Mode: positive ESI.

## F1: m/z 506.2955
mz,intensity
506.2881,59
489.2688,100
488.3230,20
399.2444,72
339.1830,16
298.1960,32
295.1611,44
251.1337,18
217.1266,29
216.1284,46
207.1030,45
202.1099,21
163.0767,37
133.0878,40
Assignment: Mass differences fit NH3 to 489.2688. No confident formula. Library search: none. RT = 15.5 min

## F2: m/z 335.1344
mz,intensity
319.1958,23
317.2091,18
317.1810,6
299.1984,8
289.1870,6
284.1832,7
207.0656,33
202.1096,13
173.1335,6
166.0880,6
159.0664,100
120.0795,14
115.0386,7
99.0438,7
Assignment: Small ions: 173.1335 C13H17+, 166.0880 C9H12NO2+. No confident formula. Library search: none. RT = 15.6 min

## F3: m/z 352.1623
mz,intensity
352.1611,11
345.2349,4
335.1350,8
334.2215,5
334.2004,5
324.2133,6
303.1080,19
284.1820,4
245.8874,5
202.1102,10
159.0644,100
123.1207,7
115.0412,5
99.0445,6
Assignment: No confident formula. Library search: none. RT = 15.6 min

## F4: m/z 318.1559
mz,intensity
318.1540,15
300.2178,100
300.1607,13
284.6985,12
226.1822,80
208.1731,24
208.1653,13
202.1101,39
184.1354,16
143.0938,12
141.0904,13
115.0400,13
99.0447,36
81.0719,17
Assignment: Small ions: 115.0400 C5H7O3+. No confident formula. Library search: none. RT = 15.6 min

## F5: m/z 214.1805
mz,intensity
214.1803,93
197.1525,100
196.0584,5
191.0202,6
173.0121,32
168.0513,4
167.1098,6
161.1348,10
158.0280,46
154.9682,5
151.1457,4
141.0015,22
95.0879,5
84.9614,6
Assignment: Ion formula probably C12H24NO2+. The call may need more than this one scan. RT = 15.7 min

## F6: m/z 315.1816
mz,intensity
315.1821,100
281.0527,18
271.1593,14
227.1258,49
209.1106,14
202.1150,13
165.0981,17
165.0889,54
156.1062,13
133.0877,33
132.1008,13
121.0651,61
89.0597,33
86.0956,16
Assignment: Small ions: 89.0597 C4H9O2+, 86.0956 C5H12N+. Possible markers: 89.0597 (polyethylene glycol unit), 86.0956 (leucine or isoleucine immonium). No confident formula. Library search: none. RT = 15.7 min

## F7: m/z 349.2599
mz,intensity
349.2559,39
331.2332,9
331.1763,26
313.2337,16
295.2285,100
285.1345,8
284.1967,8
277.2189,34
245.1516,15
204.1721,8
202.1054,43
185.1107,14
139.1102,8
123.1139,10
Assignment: Ion formula probably C18H37O6+. This ion alone may not settle the call. RT = 15.7 min.
Peak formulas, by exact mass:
349.2559: C18H37O6+ (precursor)
295.2285: C18H31O3+ loss of 3 H2O
277.2189: C18H29O2+ loss of H8O4

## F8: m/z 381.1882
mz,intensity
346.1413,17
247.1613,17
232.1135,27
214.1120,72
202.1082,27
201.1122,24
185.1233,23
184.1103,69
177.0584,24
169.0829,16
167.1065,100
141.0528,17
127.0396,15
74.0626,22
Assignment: Ion formula probably C18H30NaO7+. The call may need more than this one scan. RT = 15.7 min

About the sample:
Mass spectrometer: TripleTOF 5600
Preparation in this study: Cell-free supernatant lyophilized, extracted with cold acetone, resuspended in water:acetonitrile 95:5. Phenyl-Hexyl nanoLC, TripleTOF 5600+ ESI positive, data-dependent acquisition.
This injection: method: TripleTOF 5600+ positive, Phenyl-Hexyl nanoLC; run type: medium control; material: culture medium; treatment: 5.13 M NaCl
Study: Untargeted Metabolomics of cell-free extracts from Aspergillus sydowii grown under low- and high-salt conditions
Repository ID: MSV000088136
